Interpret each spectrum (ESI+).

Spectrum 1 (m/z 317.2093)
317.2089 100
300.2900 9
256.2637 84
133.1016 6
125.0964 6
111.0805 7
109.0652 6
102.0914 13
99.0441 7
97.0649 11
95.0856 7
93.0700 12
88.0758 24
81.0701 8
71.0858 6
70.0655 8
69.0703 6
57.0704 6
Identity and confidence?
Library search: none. Formula: undetermined. Small ions: 133.1016 C10H13+, 125.0964 C8H13O+, 111.0805 C7H11O+, 109.0652 C7H9O+, 102.0914 C5H12NO+, 99.0441 C5H7O2+, 97.0649 C6H9O+, 95.0856 C7H11+, 93.0700 C7H9+, 88.0758 C4H10NO+, 81.0701 C6H9+, 71.0858 C5H11+, 70.0655 C4H8N+, 69.0703 C5H9+, 57.0704 C4H9+. Observed at 254 s.

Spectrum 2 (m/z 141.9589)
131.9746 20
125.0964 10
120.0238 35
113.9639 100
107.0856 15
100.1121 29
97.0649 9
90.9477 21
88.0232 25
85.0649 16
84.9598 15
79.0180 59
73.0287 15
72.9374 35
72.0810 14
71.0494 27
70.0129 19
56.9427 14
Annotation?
Probably not a sample metabolite as such: iron adduct ion, FeC3H4NO2+. Confidence 0.97. Observed at 253 s.

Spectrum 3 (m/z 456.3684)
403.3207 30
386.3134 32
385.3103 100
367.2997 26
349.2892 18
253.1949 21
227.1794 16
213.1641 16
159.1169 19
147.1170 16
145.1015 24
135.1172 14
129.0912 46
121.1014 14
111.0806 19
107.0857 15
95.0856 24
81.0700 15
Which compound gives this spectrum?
Tentatively CC(O)C(O)CCC(C)C1CCC2C3C(O)CC4CC(O)CCC4(C)C3CC(O)C12C or a related isomer (C26H46O5, [M+NH4]+). Likely class: Steroids and steroid derivatives. Confidence 0.52. Observed at 251 s.
Fragment ions: 403.3207 = C26H43O3+ (loss of 2 H2O + NH3); 385.3103 = C26H41O2+ (loss of H9NO3); 367.2997 = C26H39O+ (loss of H11NO4); 227.1794 = C17H23+; 213.1641 = C16H21+; 159.1169 = C12H15+; 147.1170 = C11H15+; 145.1015 = C11H13+; 135.1172 = C10H15+; 129.0912 = C7H13O2+; 121.1014 = C9H13+; 111.0806 = C7H11O+; 107.0857 = C8H11+; 95.0856 = C7H11+; 81.0700 = C6H9+
Candidates for C26H46O5 [M+NH4]+, with the chance of each: CC(O)C(O)CCC(C)C1CCC2C3C(O)CC4CC(O)CCC4(C)C3CC(O)C12C (0.22); CC(CCC(O)CCO)C1CCC2C3C(O)CC4CC(O)CCC4(C)C3CC(O)C12C (0.13); none of these (0.65)

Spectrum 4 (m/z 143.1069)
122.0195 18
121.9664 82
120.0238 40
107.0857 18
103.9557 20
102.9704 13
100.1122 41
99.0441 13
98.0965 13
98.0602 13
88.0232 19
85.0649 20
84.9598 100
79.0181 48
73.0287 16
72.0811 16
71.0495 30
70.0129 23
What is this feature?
Ion formula probably C8H15O2+. Much of the strong signal is not assigned to this ion. Observed at 252 s.

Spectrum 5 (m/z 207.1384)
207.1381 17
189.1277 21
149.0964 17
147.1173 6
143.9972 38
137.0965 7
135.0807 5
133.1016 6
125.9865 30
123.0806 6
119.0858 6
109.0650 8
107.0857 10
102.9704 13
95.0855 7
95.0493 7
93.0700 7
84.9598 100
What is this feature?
C13H19O2+; most likely C13H18O2 as [M+H]+. No structure assigned. Much of the strong signal is not assigned to this ion. Observed at 249 s.

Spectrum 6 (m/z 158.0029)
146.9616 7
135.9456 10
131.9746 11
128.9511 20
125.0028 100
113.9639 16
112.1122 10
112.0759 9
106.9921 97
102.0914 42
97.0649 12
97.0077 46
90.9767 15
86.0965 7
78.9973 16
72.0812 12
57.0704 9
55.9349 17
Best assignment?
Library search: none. Formula: undetermined. Observed at 254 s.

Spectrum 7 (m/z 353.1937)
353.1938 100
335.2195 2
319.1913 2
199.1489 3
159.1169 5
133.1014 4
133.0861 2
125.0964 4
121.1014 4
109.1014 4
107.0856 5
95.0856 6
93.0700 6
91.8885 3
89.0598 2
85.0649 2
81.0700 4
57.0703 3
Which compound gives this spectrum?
C17H30NaO6+; most likely C17H30O6 as [M+Na]+. No structure assigned. This ion alone may not settle the call. Confidence 0.89. Observed at 264 s.
Fragment ions: 353.1938 = C17H30NaO6+ precursor; 199.1489 = C15H19+; 159.1169 = C12H15+; 133.1014 = C10H13+; 133.0861 = C6H13O3+; 125.0964 = C8H13O+; 121.1014 = C9H13+; 109.1014 = C8H13+; 107.0856 = C8H11+; 95.0856 = C7H11+; 93.0700 = C7H9+; 89.0598 = C4H9O2+; 85.0649 = C5H9O+; 81.0700 = C6H9+; 57.0703 = C4H9+

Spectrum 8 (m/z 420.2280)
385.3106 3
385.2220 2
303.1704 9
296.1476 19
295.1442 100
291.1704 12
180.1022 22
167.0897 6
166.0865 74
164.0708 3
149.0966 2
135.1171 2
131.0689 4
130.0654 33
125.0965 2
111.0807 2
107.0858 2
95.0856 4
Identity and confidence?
Ion formula probably C25H30N3O3+. Confidence 0.61. Observed at 252 s.
Fragment ions: 303.1704 = C17H23N2O3+; 295.1442 = C18H19N2O2+; 291.1704 = C16H23N2O3+; 180.1022 = C10H14NO2+; 166.0865 = C9H12NO2+; 130.0654 = C9H8N+

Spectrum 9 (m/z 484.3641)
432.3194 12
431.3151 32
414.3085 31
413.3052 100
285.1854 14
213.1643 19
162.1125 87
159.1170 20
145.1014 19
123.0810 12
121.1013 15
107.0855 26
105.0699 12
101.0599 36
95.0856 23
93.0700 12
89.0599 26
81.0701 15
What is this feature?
Ion formula probably C27H50NO6+. Likely class: Steroids and steroid derivatives. Confidence 0.83. Observed at 261 s.
Fragment ions: 431.3151 = C27H43O4+ (loss of 2 H2O + NH3); 413.3052 = C27H41O3+ (loss of H9NO3); 213.1643 = C16H21+; 162.1125 = C7H16NO3+; 159.1170 = C12H15+; 145.1014 = C11H13+; 123.0810 = C8H11O+; 121.1013 = C9H13+; 107.0855 = C8H11+; 105.0699 = C8H9+; 101.0599 = C5H9O2+; 95.0856 = C7H11+; 93.0700 = C7H9+; 81.0701 = C6H9+

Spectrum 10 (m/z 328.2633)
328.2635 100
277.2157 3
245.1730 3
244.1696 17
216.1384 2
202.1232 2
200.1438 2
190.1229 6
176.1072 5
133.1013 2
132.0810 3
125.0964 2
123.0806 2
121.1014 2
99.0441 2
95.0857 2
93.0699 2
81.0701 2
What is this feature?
Ion formula probably C22H34NO+. Confidence 0.62. Observed at 257 s.
Fragment ions: 328.2635 = C22H34NO+ precursor; 244.1696 = C16H22NO+ (loss of C6H12); 216.1384 = C14H18NO+; 202.1232 = C13H16NO+; 200.1438 = C14H18N+; 190.1229 = C12H16NO+; 176.1072 = C11H14NO+; 133.1013 = C10H13+; 132.0810 = C9H10N+; 125.0964 = C8H13O+; 123.0806 = C8H11O+; 121.1014 = C9H13+; 95.0857 = C7H11+; 93.0699 = C7H9+; 81.0701 = C6H9+
Candidates for C22H33NO [M+H]+, with the chance of each: CC(=NO)C1=CCC2C3CC=C4CC(C)CCC4(C)C3CCC12C (0.05); CCNC(=O)C=C(C)C=CC=C(C)C=CC1=C(C)CCCC1(C)C (0.04); CC(C(N)=O)C1CCC2C3CCC4=CC=CCC4(C)C3CCC12C (0.04); none of these (0.87)

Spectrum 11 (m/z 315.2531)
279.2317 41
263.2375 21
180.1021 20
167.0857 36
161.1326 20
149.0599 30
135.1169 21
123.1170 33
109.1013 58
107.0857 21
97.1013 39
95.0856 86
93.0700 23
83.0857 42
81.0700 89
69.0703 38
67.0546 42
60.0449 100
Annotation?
Composition C18H35O4+; not identified further. Confidence 1.00. Observed at 266 s.
Fragment ions: 279.2317 = C18H31O2+ (loss of 2 H2O); 161.1326 = C12H17+; 135.1169 = C10H15+; 123.1170 = C9H15+; 109.1013 = C8H13+; 107.0857 = C8H11+; 97.1013 = C7H13+; 95.0856 = C7H11+; 93.0700 = C7H9+; 83.0857 = C6H11+; 81.0700 = C6H9+; 69.0703 = C5H9+; 67.0546 = C5H7+

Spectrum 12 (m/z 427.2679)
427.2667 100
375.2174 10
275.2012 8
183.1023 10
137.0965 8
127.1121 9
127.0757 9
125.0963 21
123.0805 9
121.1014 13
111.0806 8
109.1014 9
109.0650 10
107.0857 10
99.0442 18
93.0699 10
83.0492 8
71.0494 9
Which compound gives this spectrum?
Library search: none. Tentative formulas, best first: C23H39O7+ 0.39. Small ions: 137.0965 C9H13O+, 127.1121 C8H15O+, 127.0757 C7H11O2+, 125.0963 C8H13O+, 123.0805 C8H11O+, 121.1014 C9H13+, 111.0806 C7H11O+, 109.1014 C8H13+, 109.0650 C7H9O+, 107.0857 C8H11+, 99.0442 C5H7O2+, 93.0699 C7H9+, 83.0492 C5H7O+, 71.0494 C4H7O+. Observed at 249 s.

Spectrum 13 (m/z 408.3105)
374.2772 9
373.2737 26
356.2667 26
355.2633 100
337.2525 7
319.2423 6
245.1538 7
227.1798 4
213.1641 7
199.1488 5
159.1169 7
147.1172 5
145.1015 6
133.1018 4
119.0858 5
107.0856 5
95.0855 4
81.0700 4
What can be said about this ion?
Tentatively 7alpha-hydroxy-3-oxo-5beta-cholan-24-oate, CC(CCC(=O)O)C1CCC2C3C(O)CC4CC(=O)CCC4(C)C3CCC12C or a related isomer (C24H38O4, [M+NH4]+). Likely class: Steroids and steroid derivatives. Confidence 0.68. Observed at 258 s.
Fragment ions: 373.2737 = C24H37O3+ (loss of H2O + NH3); 355.2633 = C24H35O2+ (loss of 2 H2O + NH3); 337.2525 = C24H33O+ (loss of H9NO3); 319.2423 = C24H31+ (loss of H11NO4); 213.1641 = C16H21+; 199.1488 = C15H19+; 159.1169 = C12H15+; 147.1172 = C11H15+; 145.1015 = C11H13+; 133.1018 = C10H13+; 119.0858 = C9H11+; 107.0856 = C8H11+; 95.0855 = C7H11+; 81.0700 = C6H9+
Candidates for C24H38O4 [M+NH4]+, with the chance of each: Apocholic acid, CC(CCC(=O)O)C1CCC2=C3CCC4CC(O)CCC4(C)C3CC(O)C21C (0.30); 7alpha-hydroxy-3-oxo-5beta-cholan-24-oate, CC(CCC(=O)O)C1CCC2C3C(O)CC4CC(=O)CCC4(C)C3CCC12C (0.12); none of these (0.58)

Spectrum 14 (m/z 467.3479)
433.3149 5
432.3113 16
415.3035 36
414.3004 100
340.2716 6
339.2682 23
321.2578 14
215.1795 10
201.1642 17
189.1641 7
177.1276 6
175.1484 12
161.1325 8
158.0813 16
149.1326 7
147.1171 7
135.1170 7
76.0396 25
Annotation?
Likely Glycoursodeoxycholic acid, CC(CCC(=O)NCC(=O)O)C1CCC2C3C(O)CC4CC(O)CCC4(C)C3CCC12C or a close isomer (C26H43NO5, [M+NH4]+). Likely class: Steroids and steroid derivatives. Confidence 0.84. Observed at 262 s.
Fragment ions: 432.3113 = C26H42NO4+ (loss of H2O + NH3); 414.3004 = C26H40NO3+ (loss of 2 H2O + NH3); 339.2682 = C24H35O+; 321.2578 = C24H33+; 215.1795 = C16H23+; 201.1642 = C15H21+; 189.1641 = C14H21+; 177.1276 = C12H17O+; 175.1484 = C13H19+; 161.1325 = C12H17+; 158.0813 = C7H12NO3+; 149.1326 = C11H17+; 147.1171 = C11H15+; 135.1170 = C10H15+; 76.0396 = C2H6NO2+

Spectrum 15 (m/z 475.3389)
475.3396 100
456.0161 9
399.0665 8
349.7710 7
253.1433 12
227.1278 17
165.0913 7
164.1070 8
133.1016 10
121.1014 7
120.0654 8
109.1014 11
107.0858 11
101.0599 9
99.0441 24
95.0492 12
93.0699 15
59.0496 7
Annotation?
Ion formula probably C27H48NaO5+. This scan alone may not settle the call. Confidence 0.72. Observed at 262 s.
Fragment ions: 475.3396 = C27H48NaO5+ precursor; 253.1433 = C14H21O4+; 227.1278 = C12H19O4+; 165.0913 = C10H13O2+; 133.1016 = C10H13+; 121.1014 = C9H13+; 109.1014 = C8H13+; 107.0858 = C8H11+; 101.0599 = C5H9O2+; 99.0441 = C5H7O2+; 95.0492 = C6H7O+; 93.0699 = C7H9+; 59.0496 = C3H7O+

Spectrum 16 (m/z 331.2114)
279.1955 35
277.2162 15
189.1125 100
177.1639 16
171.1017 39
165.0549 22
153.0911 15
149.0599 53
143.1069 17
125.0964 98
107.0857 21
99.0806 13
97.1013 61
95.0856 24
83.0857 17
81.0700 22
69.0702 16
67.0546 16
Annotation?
C17H31O6+; most likely C17H30O6 as [M+H]+. No structure assigned. Confidence 0.72. Observed at 264 s.
Fragment ions: 189.1125 = C9H17O4+; 177.1639 = C13H21+; 171.1017 = C9H15O3+; 165.0549 = C9H9O3+; 153.0911 = C9H13O2+; 149.0599 = C9H9O2+; 143.1069 = C8H15O2+; 125.0964 = C8H13O+; 107.0857 = C8H11+; 99.0806 = C6H11O+; 97.1013 = C7H13+; 95.0856 = C7H11+; 83.0857 = C6H11+; 81.0700 = C6H9+; 69.0702 = C5H9+; 67.0546 = C5H7+

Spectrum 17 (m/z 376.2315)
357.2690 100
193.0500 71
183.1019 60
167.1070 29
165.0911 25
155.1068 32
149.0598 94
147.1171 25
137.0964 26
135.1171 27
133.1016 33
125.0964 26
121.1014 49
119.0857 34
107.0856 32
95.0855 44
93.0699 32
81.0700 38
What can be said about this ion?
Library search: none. Formula: undetermined. Small ions: 167.1070 C10H15O2+, 155.1068 C9H15O2+, 147.1171 C11H15+, 137.0964 C9H13O+, 135.1171 C10H15+, 133.1016 C10H13+, 125.0964 C8H13O+, 121.1014 C9H13+, 119.0857 C9H11+, 107.0856 C8H11+, 95.0855 C7H11+, 93.0699 C7H9+, 81.0700 C6H9+. Observed at 260 s.

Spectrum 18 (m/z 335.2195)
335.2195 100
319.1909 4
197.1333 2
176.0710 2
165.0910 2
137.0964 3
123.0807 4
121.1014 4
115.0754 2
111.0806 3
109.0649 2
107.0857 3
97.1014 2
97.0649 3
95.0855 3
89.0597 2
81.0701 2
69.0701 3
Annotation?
Ion formula probably C18H32NaO4+. This scan alone may not settle the call. Confidence 0.74. Observed at 263 s.
Fragment ions: 335.2195 = C18H32NaO4+ precursor; 197.1333 = C15H17+; 165.0910 = C10H13O2+; 137.0964 = C9H13O+; 123.0807 = C8H11O+; 121.1014 = C9H13+; 115.0754 = C6H11O2+; 111.0806 = C7H11O+; 109.0649 = C7H9O+; 107.0857 = C8H11+; 97.1014 = C7H13+; 97.0649 = C6H9O+; 95.0855 = C7H11+; 81.0701 = C6H9+; 69.0701 = C5H9+
Candidates for C18H32O4 [M+Na]+, with the chance of each: CCCCCC1OC1CC1OC1CCCCCCCC(=O)O (0.12); none of these (0.88)

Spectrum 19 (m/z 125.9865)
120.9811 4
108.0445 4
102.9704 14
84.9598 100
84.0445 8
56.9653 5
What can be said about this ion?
Probably not a sample metabolite as such: calcium adduct ion, CaC3H4NO2+. Confidence 0.65. Observed at 250 s.

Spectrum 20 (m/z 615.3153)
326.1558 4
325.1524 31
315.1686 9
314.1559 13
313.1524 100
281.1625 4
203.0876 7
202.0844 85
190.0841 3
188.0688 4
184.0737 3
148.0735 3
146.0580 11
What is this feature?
Likely Urobilinogen, CCC1=C(C)C(Cc2[nH]c(Cc3[nH]c(CC4NC(=O)C(C)=C4CC)c(C)c3CCC(=O)O)c(CCC(=O)O)c2C)NC1=O (C33H44N4O6, [M+Na]+). Likely class: Tetrapyrroles and derivatives. Confidence 0.73. Observed at 266 s.
Fragment ions: 325.1524 = C17H22N2NaO3+; 315.1686 = C16H24N2NaO3+; 313.1524 = C16H22N2NaO3+; 281.1625 = C16H22N2NaO+; 202.0844 = C10H13NNaO2+; 146.0580 = C7H9NNaO+
Candidates for C33H44N4O6 [M+Na]+, with the chance of each: Urobilinogen, CCC1=C(C)C(Cc2[nH]c(Cc3[nH]c(CC4NC(=O)C(C)=C4CC)c(C)c3CCC(=O)O)c(CCC(=O)O)c2C)NC1=O (0.73); CCC1=C(C)C(Cc2[nH]c(Cc3[nH]c(CC4NC(=O)C(CC)=C4C)c(C)c3CCC(=O)O)c(CCC(=O)O)c2C)NC1=O (0.08); none of these (0.19)

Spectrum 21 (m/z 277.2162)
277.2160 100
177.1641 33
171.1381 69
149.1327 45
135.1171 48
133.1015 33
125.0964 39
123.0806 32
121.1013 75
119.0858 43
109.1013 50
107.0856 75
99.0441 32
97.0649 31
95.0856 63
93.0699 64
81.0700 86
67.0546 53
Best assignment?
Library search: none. Formula: undetermined. Small ions: 171.1381 C10H19O2+, 149.1327 C11H17+, 135.1171 C10H15+, 133.1015 C10H13+, 125.0964 C8H13O+, 123.0806 C8H11O+, 121.1013 C9H13+, 119.0858 C9H11+, 109.1013 C8H13+, 107.0856 C8H11+, 99.0441 C5H7O2+, 97.0649 C6H9O+, 95.0856 C7H11+, 93.0699 C7H9+, 81.0700 C6H9+, 67.0546 C5H7+. Observed at 261 s.

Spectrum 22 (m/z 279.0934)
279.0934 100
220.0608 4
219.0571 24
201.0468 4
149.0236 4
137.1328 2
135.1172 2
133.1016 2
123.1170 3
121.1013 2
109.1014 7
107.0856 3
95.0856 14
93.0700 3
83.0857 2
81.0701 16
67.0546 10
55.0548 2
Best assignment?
Composition C18H16OP+; not identified further. Observed at 255 s.

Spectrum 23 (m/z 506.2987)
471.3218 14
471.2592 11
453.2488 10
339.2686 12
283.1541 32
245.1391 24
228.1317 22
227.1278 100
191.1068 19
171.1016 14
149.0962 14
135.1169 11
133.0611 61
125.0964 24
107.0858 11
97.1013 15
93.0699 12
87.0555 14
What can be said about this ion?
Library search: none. Formula: undetermined. Small ions: 171.1016 C9H15O3+, 149.0962 C10H13O+, 135.1169 C10H15+, 125.0964 C8H13O+, 107.0858 C8H11+, 97.1013 C7H13+, 93.0699 C7H9+, 87.0555 C3H7N2O+. Observed at 249 s.

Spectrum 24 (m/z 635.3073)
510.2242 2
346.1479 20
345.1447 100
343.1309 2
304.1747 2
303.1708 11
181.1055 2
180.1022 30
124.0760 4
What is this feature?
C34H43N4O8+; most likely C34H42N4O8 as [M+H]+. No structure assigned. Likely class: Tetrapyrroles and derivatives. Confidence 0.87. Observed at 253 s.
Fragment ions: 345.1447 = C18H21N2O5+; 303.1708 = C17H23N2O3+; 180.1022 = C10H14NO2+

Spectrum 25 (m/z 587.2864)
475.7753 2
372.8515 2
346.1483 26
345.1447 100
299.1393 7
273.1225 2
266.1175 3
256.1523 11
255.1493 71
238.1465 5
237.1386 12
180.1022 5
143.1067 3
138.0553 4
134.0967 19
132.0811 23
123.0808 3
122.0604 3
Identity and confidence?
C33H39N4O6+; most likely C33H38N4O6 as [M+H]+. No structure assigned. Likely class: Tetrapyrroles and derivatives. Confidence 0.86. Observed at 250 s.
Fragment ions: 345.1447 = C18H21N2O5+; 299.1393 = C17H19N2O3+; 255.1493 = C16H19N2O+; 237.1386 = C16H17N2+; 180.1022 = C10H14NO2+; 134.0967 = C9H12N+; 132.0811 = C9H10N+
